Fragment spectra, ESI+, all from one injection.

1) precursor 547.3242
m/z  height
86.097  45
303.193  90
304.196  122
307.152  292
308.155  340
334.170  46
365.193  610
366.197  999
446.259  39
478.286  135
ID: Tentative composition C29H48NaO8+. Another ion of the same compound would help confirm this. Some main peaks are unassigned, so the spectrum may be mixed. Observed at 633 s.

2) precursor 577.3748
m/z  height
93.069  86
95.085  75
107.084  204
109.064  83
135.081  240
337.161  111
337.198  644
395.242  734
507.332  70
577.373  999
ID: By mass alone: 135.081 C9H11O+. Observed at 631 s.

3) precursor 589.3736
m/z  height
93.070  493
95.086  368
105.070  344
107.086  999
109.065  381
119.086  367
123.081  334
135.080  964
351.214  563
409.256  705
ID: Tentative composition C34H53O8+. Another ion of the same compound would help confirm this. (p = 0.88). Observed at 655 s.
Peak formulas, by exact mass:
135.080 C9H11O+
123.081 C8H11O+
119.086 C9H11+
109.065 C7H9O+
107.086 C8H11+
105.070 C8H9+
95.086 C7H11+
93.070 C7H9+

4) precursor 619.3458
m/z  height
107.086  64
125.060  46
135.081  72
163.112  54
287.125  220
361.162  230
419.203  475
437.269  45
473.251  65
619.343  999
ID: By mass alone: 163.112 C11H15O+, 135.081 C9H11O+, 125.060 C7H9O2+, 107.086 C8H11+. Observed at 631 s.

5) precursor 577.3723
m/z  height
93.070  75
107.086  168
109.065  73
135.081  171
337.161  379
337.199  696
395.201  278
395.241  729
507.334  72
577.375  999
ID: By mass alone: 135.081 C9H11O+, 109.065 C7H9O+, 107.086 C8H11+, 93.070 C7H9+. Observed at 630 s.

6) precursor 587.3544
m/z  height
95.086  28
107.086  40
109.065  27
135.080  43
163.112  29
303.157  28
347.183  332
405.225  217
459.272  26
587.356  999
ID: By mass alone: 163.112 C11H15O+, 135.080 C9H11O+, 109.065 C7H9O+, 107.086 C8H11+, 95.086 C7H11+. Tentative formulas, best first: C29H51N2O10+ 0.26. Observed at 643 s.

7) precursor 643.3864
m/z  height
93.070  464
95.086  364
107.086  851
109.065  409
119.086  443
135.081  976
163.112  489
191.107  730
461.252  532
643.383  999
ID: By mass alone: 163.112 C11H15O+, 135.081 C9H11O+, 119.086 C9H11+, 109.065 C7H9O+, 107.086 C8H11+, 95.086 C7H11+, 93.070 C7H9+. Observed at 646 s.

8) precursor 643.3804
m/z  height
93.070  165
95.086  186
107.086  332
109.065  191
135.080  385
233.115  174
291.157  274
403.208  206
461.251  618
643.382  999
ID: By mass alone: 135.080 C9H11O+, 109.065 C7H9O+, 107.086 C8H11+, 95.086 C7H11+, 93.070 C7H9+. Observed at 673 s.

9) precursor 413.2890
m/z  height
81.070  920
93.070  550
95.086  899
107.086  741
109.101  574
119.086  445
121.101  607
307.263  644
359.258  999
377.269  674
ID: Ion C23H41O6+, likely [M+H]+ of C23H40O6; structure open. (p = 0.82). Observed at 626 s.
Peak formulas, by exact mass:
377.269 C23H37O4+ (loss of 2 H2O)
359.258 C23H35O3+ (loss of 3 H2O)
307.263 C20H35O2+
121.101 C9H13+
119.086 C9H11+
109.101 C8H13+
107.086 C8H11+
95.086 C7H11+
93.070 C7H9+
81.070 C6H9+

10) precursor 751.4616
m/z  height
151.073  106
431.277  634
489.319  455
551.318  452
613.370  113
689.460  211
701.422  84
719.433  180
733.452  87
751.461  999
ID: Tentative composition C39H68NaO12+. (p = 0.65). Observed at 681 s.
Ranked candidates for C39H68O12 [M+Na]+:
CCC1(C2OC(C3OC(CO)(OCCOC)C(C)CC3C)CC2C)CCC(C2(C)CCC3(CC(O)C(C)C(C(C)C(OC)C(C)C(=O)O)O3)O2)O1: 10%
not listed: 90%
Peak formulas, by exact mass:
751.461 C39H68NaO12+ (precursor)
733.452 C39H66NaO11+ (loss of H2O)
689.460 C38H66NaO9+ (loss of CH2O3)
489.319 C27H46NaO6+
431.277 C24H40NaO5+
151.073 C7H12NaO2+

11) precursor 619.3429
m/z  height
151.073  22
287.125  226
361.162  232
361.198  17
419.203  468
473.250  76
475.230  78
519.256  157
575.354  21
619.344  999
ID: Ion C32H52NaO10+, likely [M+Na]+ of C32H52O10; structure open. Observed at 639 s.

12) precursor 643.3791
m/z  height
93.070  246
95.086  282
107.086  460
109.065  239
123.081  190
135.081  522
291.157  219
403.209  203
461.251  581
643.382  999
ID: By mass alone: 135.081 C9H11O+, 123.081 C8H11O+, 109.065 C7H9O+, 107.086 C8H11+, 95.086 C7H11+, 93.070 C7H9+. Observed at 674 s.

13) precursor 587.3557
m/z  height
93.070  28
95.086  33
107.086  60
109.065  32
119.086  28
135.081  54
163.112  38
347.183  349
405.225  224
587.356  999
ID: By mass alone: 163.112 C11H15O+, 135.081 C9H11O+, 119.086 C9H11+, 109.065 C7H9O+, 107.086 C8H11+, 95.086 C7H11+, 93.070 C7H9+. Tentative formulas, best first: C27H56O11P+ 0.39; C32H52NaO8+ 0.19; C38H51O3S+ 0.12. Observed at 642 s.

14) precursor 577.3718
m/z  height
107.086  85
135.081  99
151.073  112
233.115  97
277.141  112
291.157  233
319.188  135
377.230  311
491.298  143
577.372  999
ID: By mass alone: 135.081 C9H11O+, 107.086 C8H11+. Observed at 666 s.

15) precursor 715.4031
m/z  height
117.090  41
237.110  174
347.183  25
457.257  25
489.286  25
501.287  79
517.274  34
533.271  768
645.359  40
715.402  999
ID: Tentative composition C38H60NaO11+. A better scan would help confirm this. Observed at 686 s.

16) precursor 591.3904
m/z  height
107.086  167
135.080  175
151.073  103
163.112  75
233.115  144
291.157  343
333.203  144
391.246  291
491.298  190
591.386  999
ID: By mass alone: 163.112 C11H15O+, 135.080 C9H11O+, 107.086 C8H11+. Observed at 685 s.

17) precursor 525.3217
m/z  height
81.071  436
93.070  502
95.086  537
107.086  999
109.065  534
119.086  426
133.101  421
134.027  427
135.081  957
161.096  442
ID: Tentative composition C32H45O6+. (p = 0.61). Observed at 660 s.
Peak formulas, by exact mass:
161.096 C11H13O+
135.081 C9H11O+
133.101 C10H13+
119.086 C9H11+
109.065 C7H9O+
107.086 C8H11+
95.086 C7H11+
93.070 C7H9+
81.071 C6H9+

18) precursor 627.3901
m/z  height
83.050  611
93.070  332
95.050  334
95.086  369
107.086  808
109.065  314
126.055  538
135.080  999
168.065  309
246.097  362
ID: By mass alone: 135.080 C9H11O+, 126.055 C6H8NO2+, 109.065 C7H9O+, 107.086 C8H11+, 95.086 C7H11+, 95.050 C6H7O+, 93.070 C7H9+, 83.050 C5H7O+. Observed at 642 s.

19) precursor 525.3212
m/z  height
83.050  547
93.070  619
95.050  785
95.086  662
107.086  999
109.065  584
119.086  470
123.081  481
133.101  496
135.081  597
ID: Tentative composition C32H45O6+. (p = 0.61). Observed at 655 s.
Peak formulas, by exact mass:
135.081 C9H11O+
133.101 C10H13+
123.081 C8H11O+
119.086 C9H11+
109.065 C7H9O+
107.086 C8H11+
95.086 C7H11+
95.050 C6H7O+
93.070 C7H9+
83.050 C5H7O+

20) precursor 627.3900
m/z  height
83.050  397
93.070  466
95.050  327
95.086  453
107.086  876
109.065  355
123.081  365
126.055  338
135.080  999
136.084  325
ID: By mass alone: 135.080 C9H11O+, 126.055 C6H8NO2+, 123.081 C8H11O+, 109.065 C7H9O+, 107.086 C8H11+, 95.086 C7H11+, 95.050 C6H7O+, 93.070 C7H9+, 83.050 C5H7O+. Observed at 645 s.

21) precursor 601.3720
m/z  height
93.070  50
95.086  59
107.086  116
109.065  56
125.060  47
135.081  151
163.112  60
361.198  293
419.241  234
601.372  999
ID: Ion C33H54NaO8+, likely [M+Na]+ of C33H54O8; structure open. (p = 0.77). Observed at 663 s.
Peak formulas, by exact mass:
601.372 C33H54NaO8+ (precursor)
419.241 C22H36NaO6+
361.198 C19H30NaO5+
163.112 C11H15O+
135.081 C9H11O+
125.060 C7H9O2+
109.065 C7H9O+
107.086 C8H11+
95.086 C7H11+
93.070 C7H9+

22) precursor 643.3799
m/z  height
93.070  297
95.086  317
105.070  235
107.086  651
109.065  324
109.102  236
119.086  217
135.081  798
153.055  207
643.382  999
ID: By mass alone: 153.055 C8H9O3+, 135.081 C9H11O+, 119.086 C9H11+, 109.102 C8H13+, 109.065 C7H9O+, 107.086 C8H11+, 105.070 C8H9+, 95.086 C7H11+, 93.070 C7H9+. Tentative formulas, best first: C32H55N2O11+ 0.46. Observed at 683 s.

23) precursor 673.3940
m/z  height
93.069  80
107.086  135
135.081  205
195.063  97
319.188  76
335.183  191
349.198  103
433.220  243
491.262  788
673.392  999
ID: By mass alone: 135.081 C9H11O+, 107.086 C8H11+. Observed at 637 s.

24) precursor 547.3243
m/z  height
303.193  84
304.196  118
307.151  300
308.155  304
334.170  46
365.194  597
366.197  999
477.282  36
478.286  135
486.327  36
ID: Tentative composition C29H48NaO8+. Another ion of the same compound would help confirm this. Some main peaks are unassigned, so the spectrum may be mixed. Observed at 634 s.

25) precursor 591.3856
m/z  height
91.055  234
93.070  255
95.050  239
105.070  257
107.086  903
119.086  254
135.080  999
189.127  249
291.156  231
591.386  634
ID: By mass alone: 135.080 C9H11O+, 119.086 C9H11+, 107.086 C8H11+, 105.070 C8H9+, 95.050 C6H7O+, 93.070 C7H9+, 91.055 C7H7+. Commonly read as 91.055 (benzyl or tropylium), though other structures fit. Tentative formulas, best first: C29H55N2O10+ 0.22. Observed at 677 s.

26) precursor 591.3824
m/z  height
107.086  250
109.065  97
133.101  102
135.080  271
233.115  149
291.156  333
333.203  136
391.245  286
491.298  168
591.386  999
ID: By mass alone: 135.080 C9H11O+, 133.101 C10H13+, 109.065 C7H9O+, 107.086 C8H11+. Observed at 683 s.

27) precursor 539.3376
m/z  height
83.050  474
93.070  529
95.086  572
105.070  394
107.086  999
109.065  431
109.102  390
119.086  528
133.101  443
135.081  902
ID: Tentative composition C33H47O6+. (p = 0.79). Observed at 663 s.
Peak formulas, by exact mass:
135.081 C9H11O+
133.101 C10H13+
119.086 C9H11+
109.102 C8H13+
109.065 C7H9O+
107.086 C8H11+
105.070 C8H9+
95.086 C7H11+
93.070 C7H9+
83.050 C5H7O+

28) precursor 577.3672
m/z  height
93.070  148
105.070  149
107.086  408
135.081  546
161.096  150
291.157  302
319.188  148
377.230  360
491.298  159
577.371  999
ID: By mass alone: 135.081 C9H11O+, 107.086 C8H11+, 105.070 C8H9+, 93.070 C7H9+. Observed at 668 s.

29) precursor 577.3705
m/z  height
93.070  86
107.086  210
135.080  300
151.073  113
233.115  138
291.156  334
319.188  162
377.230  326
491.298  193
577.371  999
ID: By mass alone: 135.080 C9H11O+, 107.086 C8H11+, 93.070 C7H9+. Observed at 670 s.

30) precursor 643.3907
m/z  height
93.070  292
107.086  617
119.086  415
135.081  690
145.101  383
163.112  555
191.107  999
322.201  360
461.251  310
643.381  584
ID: By mass alone: 163.112 C11H15O+, 145.101 C11H13+, 135.081 C9H11O+, 119.086 C9H11+, 107.086 C8H11+, 93.070 C7H9+. Tentative formulas, best first: C31H55N4O10+ 0.09. Observed at 646 s.

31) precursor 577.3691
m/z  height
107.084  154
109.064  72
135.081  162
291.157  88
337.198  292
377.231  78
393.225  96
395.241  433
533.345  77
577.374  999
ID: By mass alone: 135.081 C9H11O+. Observed at 643 s.

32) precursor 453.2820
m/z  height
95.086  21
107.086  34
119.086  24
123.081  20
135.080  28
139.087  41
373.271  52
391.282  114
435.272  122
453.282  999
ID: Losses from the precursor: H2O to 435.272. By mass alone: 139.087 C7H11N2O+, 135.080 C9H11O+, 123.081 C8H11O+, 119.086 C9H11+, 107.086 C8H11+, 95.086 C7H11+. Tentative formulas, best first: C21H37N6O5+ 0.46. Observed at 636 s.

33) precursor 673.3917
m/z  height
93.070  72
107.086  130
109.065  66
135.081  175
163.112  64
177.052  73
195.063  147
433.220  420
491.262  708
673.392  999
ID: Tentative composition C36H58NaO10+. Another ion of the same compound would help confirm this. (p = 0.52). Observed at 646 s.
Peak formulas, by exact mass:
673.392 C36H58NaO10+ (precursor)
491.262 C25H40NaO8+
433.220 C22H34NaO7+
195.063 C8H12NaO4+
177.052 C8H10NaO3+
163.112 C11H15O+
135.081 C9H11O+
109.065 C7H9O+
107.086 C8H11+
93.070 C7H9+

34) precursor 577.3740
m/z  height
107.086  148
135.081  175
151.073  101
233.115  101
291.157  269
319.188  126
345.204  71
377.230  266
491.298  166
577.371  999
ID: By mass alone: 135.081 C9H11O+, 107.086 C8H11+. Observed at 675 s.

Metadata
Source: Streptomyces scabies
Acquired on: Q Exactive
Study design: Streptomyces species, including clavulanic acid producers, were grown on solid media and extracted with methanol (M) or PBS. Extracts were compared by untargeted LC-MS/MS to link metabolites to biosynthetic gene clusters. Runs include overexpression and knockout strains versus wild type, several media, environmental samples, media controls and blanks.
Extract: methanol
Medium: YMS
Genotype: knockout
Project: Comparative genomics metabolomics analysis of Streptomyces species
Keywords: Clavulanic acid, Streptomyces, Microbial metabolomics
